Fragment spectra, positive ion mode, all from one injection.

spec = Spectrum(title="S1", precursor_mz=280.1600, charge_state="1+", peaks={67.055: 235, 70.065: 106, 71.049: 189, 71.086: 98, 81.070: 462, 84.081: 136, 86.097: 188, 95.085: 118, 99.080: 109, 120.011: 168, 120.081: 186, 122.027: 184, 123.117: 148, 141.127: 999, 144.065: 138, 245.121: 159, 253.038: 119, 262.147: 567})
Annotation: Fragments with one fitting formula: 71.086 C5H11+, 71.049 C4H7O+, 70.065 C4H8N+, 67.055 C5H7+. No formula scored well. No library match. Observed at 2.6 min.

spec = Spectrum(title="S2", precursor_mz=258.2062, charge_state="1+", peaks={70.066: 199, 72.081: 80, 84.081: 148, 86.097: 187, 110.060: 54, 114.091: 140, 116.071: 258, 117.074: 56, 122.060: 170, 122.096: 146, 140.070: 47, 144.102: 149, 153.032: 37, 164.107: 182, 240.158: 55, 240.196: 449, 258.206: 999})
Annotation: Tentatively CCCCCC(O)C=CCNC(C(=O)O)C(C)C (C14H27NO3, [M+H]+). Estimated probability 0.67. Observed at 2.6 min.
Possible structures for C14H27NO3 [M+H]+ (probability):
  CCCCCC(O)C=CCNC(C(=O)O)C(C)C (67%)
  CCCCCC=CCCCNC(C(=O)O)C(C)O (13%)
  something else (20%)
Peaks:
  70.066 C4H8N+ loss of C10H20O3
  72.081 C4H10N+ loss of C10H18O3
  84.081 C5H10N+ loss of C9H18O3
  86.097 C5H12N+ loss of C9H16O3
  110.060 C6H8NO+ loss of C8H20O2
  114.091 C6H12NO+ loss of C8H16O2
  116.071 C5H10NO2+ loss of C9H18O
  122.060 C7H8NO+ loss of C7H20O2
  122.096 C8H12N+ loss of C6H16O3
  144.102 C7H14NO2+ loss of C7H14O
  240.196 C14H26NO2+ loss of H2O
  258.206 C14H28NO3+ precursor

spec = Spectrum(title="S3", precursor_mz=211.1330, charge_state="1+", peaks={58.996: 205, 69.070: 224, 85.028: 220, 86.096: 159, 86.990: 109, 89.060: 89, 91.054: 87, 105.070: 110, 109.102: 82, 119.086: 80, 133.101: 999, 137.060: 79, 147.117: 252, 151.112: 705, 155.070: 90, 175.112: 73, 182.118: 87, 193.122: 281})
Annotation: Losses from the precursor: H2O to 193.122, C2H4O2 to 151.112, CH2O2 + H2O to 147.117. Fragments with one fitting formula: 155.070 C8H11O3+, 151.112 C10H15O+, 147.117 C11H15+, 137.060 C8H9O2+, 133.101 C10H13+, 119.086 C9H11+, 109.102 C8H13+, 105.070 C8H9+, 91.054 C7H7+, 89.060 C4H9O2+, 86.096 C5H12N+, 85.028 C4H5O2+, 69.070 C5H9+. Commonly read as 86.096 (leucine or isoleucine immonium), though other structures fit. No formula scored well. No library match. Observed at 2.7 min.

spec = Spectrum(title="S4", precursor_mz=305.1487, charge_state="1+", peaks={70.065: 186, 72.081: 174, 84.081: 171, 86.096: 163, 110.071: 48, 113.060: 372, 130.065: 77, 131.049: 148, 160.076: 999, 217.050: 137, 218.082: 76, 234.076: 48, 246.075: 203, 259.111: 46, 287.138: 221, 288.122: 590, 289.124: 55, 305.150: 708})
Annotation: Losses from the precursor: NH3 to 288.122, H2O to 287.138, C3H9N to 246.075. Fragments with one fitting formula: 130.065 C9H8N+, 113.060 C6H9O2+, 86.096 C5H12N+, 84.081 C5H10N+, 72.081 C4H10N+, 70.065 C4H8N+. Commonly read as 86.096 (leucine or isoleucine immonium), 84.081 (lysine or pipecolate immonium), 70.065 (proline immonium), though other structures fit. No formula scored well. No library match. Observed at 2.7 min.

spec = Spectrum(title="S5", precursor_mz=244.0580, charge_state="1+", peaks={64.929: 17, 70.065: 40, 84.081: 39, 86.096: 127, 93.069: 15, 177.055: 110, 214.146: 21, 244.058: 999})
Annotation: Fragments with one fitting formula: 86.096 C5H12N+, 84.081 C5H10N+, 70.065 C4H8N+. Commonly read as 86.096 (leucine or isoleucine immonium), 84.081 (lysine or pipecolate immonium), 70.065 (proline immonium), though other structures fit. Candidate ion formulas, none certain: C6H15NO7P+, score 0.50. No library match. Observed at 2.7 min.

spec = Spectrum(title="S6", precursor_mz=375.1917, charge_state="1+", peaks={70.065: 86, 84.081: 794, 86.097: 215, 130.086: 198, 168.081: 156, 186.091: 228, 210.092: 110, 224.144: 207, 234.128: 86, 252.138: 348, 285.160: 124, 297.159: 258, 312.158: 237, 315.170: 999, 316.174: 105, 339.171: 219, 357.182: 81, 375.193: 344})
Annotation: Ion C20H27N2O5+, likely [M+H]+ of C20H26N2O5; structure open. Estimated probability 0.89. Observed at 2.7 min.
Peaks:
  70.065 C4H8N+
  84.081 C5H10N+
  86.097 C5H12N+
  130.086 C6H12NO2+
  168.081 C12H10N+
  186.091 C12H12NO+ loss of C8H15NO4
  210.092 C14H12NO+ loss of C6H15NO4
  224.144 C16H18N+ loss of C4H9NO5
  234.128 C17H16N+ loss of C3H11NO5
  252.138 C17H18NO+ loss of C3H9NO4
  285.160 C17H21N2O2+ loss of C3H6O3
  312.158 C19H22NO3+ loss of CH5NO2
  315.170 C18H23N2O3+ loss of C2H4O2
  339.171 C20H23N2O3+ loss of 2 H2O
  357.182 C20H25N2O4+ loss of H2O
  375.193 C20H27N2O5+ precursor

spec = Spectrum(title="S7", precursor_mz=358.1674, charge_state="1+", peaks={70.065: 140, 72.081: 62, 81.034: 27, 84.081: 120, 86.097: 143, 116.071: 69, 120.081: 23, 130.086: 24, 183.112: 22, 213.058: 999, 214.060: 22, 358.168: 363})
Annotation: Fragments with one fitting formula: 116.071 C5H10NO2+, 86.097 C5H12N+, 84.081 C5H10N+, 72.081 C4H10N+, 70.065 C4H8N+. Candidate ion formulas, none certain: C17H28NO5S+, score 0.23; C19H25N3O2P+, score 0.10. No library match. Observed at 2.7 min.

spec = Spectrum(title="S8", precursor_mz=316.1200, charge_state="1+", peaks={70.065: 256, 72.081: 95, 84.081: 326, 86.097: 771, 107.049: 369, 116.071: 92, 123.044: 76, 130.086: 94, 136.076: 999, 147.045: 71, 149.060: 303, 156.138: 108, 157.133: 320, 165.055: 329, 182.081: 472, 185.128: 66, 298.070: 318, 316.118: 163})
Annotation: Fragments with one fitting formula: 156.138 C9H18NO+, 136.076 C8H10NO+, 130.086 C6H12NO2+, 116.071 C5H10NO2+, 86.097 C5H12N+, 84.081 C5H10N+, 72.081 C4H10N+, 70.065 C4H8N+. Commonly read as 136.076 (tyrosine immonium), 86.097 (leucine or isoleucine immonium), 84.081 (lysine or pipecolate immonium), though other structures fit. Candidate ion formulas, none certain: C14H22NO5S+, score 0.12. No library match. Observed at 2.7 min.

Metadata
Organism or sample type: Homo sapiens
Mass spectrometer: Q Exactive
Preparation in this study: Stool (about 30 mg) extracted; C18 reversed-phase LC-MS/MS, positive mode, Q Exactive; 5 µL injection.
Material: feces
Method: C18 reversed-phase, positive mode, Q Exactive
Clinical group: inflammatory bowel disease
Project: SEED - Hyperbaric
Tags: stool
